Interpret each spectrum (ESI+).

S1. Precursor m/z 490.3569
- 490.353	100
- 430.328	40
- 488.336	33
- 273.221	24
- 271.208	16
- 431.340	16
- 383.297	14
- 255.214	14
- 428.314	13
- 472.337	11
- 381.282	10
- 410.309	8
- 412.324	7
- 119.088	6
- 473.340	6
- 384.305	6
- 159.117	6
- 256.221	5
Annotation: Likely formula C29H47NO5 ([M+H]+, ion C29H48NO5+). It comes off at 292 s.

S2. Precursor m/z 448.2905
- 138.056	100 = C7H8NO2+
- 430.280	80 = C22H40NO7+
- 186.078	73 = C8H12NO4+
- 168.067	67 = C8H10NO3+
- 126.054	66
- 204.085	23
- 444.147	21
- 171.138	20 = C10H19O2+
- 389.267	19
- 187.080	18
- 84.044	16 = C4H6NO+
- 371.251	15
- 431.286	14
- 139.059	13
- 223.141	12
- 144.064	12
- 412.263	12
- 428.288	10
Annotation: Likely formula C22H41NO8 ([M+H]+, ion C22H42NO8+). Confidence 0.72. It comes off at 309 s.
Ranked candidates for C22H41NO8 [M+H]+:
- CC(=O)NC1C(O)OC(CO)C(O)C1OC(=O)CCCCCCCCCCCCCO, p=14%
- CCCCCCCCCCCC(O)CC(=O)OC1C(O)C(CO)OC(O)C1NC(C)=O, p=11%
- CCCCCCCCCCCC(O)CC(=O)OC1OC(CO)C(O)C(O)C1NC(C)=O, p=7%
- none of these, p=68%

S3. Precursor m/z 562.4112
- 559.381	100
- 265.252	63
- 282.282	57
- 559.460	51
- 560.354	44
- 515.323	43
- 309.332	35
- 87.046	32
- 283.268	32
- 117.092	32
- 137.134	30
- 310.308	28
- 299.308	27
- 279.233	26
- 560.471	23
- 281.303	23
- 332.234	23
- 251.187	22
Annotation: Tentative composition C33H56NO6+. Much of the strong signal is not assigned to this ion. It comes off at 529 s.

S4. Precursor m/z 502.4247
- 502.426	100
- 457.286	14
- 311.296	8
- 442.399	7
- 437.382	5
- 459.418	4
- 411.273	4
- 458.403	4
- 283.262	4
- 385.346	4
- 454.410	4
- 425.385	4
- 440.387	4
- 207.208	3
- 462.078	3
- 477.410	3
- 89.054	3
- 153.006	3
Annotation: Tentative composition C30H57NNaO3+. Another ion of the same compound would help confirm this. It comes off at 542 s.

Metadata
Organism or sample type: Homo sapiens
Acquired on: maXis
Study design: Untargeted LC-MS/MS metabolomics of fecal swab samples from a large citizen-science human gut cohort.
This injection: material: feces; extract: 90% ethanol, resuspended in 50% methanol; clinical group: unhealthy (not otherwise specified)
Title: AmericanGut3K dataset
Keywords: Fecal
